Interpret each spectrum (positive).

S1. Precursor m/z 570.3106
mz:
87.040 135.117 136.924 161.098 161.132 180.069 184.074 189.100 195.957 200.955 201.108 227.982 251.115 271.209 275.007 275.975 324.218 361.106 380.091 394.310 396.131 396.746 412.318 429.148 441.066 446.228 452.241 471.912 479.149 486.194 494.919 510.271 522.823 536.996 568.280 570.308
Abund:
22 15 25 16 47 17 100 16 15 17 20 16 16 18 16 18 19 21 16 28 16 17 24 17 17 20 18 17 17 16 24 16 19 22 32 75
Small ions: 161.132 C12H17+, 135.117 C10H15+. It comes off at 4.7 min.

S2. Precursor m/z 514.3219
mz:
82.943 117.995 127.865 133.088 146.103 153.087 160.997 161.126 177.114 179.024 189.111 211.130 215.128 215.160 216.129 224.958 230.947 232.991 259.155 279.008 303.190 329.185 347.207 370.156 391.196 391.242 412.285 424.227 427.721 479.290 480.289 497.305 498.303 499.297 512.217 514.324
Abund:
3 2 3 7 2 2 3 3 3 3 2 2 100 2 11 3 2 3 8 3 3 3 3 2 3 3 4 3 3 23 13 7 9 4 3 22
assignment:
- - - - - - - - - - - - [C11H19O4+] - - - - - - - - - - - - - - - - - - - - - - [precursor]
C23H48NO11+; most likely C23H44O11 as [M+NH4]+. No structure assigned. A better scan would help confirm this. It comes off at 4.7 min.
Structure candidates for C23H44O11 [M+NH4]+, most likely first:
O=C(O)CCCCCCCC(=O)OCCOCCOCCOCCOCCOCCOCCO (in silico) (16%)
other (84%)

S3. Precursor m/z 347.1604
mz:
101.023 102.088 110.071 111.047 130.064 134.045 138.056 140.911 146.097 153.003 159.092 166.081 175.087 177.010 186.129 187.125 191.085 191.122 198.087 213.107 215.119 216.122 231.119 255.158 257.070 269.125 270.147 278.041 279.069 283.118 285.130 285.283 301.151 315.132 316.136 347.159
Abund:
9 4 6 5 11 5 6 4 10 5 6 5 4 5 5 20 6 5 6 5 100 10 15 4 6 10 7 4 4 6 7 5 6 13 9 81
Ion formula probably C18H23N2O5+. A better scan would help confirm this. It comes off at 4.7 min.

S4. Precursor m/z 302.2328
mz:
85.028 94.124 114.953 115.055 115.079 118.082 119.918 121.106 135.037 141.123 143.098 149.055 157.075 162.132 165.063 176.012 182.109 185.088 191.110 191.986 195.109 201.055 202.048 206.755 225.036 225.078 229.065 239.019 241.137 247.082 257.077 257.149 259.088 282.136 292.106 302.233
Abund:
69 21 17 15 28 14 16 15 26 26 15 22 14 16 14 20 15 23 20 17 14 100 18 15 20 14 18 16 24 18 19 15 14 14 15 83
The ion is C16H32NO4+. A better scan would help confirm this. Much of the strong signal is not assigned to this ion. It comes off at 4.7 min.

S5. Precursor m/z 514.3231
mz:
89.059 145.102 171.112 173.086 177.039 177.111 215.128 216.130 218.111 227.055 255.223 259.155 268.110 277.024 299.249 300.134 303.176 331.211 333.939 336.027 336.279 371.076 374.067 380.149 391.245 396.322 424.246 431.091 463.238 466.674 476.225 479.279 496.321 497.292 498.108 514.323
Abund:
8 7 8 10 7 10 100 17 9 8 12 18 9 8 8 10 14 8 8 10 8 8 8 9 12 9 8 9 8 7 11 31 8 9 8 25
The ion is C23H48NO11+. A better scan would help confirm this. It comes off at 4.7 min.

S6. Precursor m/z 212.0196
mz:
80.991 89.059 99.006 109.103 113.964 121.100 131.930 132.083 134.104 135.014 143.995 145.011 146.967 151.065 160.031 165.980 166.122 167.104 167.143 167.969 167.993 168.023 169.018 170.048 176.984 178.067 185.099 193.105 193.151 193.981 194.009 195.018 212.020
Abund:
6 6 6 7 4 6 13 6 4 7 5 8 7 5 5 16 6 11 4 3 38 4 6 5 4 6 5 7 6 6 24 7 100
Ion formula probably C9H10NOS2+. It comes off at 4.7 min.

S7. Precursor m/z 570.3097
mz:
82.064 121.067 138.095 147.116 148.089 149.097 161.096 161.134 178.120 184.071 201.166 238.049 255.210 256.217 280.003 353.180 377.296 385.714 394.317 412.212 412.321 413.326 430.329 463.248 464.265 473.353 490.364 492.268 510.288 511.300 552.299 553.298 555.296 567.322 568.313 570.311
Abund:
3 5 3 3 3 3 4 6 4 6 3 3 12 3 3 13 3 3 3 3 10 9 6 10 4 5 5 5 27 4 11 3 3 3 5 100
Ion formula probably C29H48NO8S+. A better scan would help confirm this. It comes off at 4.7 min.

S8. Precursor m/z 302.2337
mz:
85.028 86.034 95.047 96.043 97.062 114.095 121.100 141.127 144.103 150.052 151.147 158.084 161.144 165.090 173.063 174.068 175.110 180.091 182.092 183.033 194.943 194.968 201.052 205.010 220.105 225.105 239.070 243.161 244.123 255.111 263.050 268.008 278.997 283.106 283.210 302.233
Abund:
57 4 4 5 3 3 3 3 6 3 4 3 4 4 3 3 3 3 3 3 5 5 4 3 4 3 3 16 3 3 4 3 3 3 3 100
Mass differences fit C3H9N to 243.161. Small ions: 141.127 C9H17O+, 85.028 C4H5O2+. It comes off at 4.7 min.

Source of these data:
Source: Homo sapiens
MS platform: maXis 4G
Preparation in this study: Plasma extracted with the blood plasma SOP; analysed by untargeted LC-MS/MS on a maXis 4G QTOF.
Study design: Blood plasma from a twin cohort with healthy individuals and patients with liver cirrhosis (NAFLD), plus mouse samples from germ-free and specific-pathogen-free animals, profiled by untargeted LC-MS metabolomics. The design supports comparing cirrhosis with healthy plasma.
Material: blood plasma
Clinical group: healthy
Project: Nobel twin study blood plasma
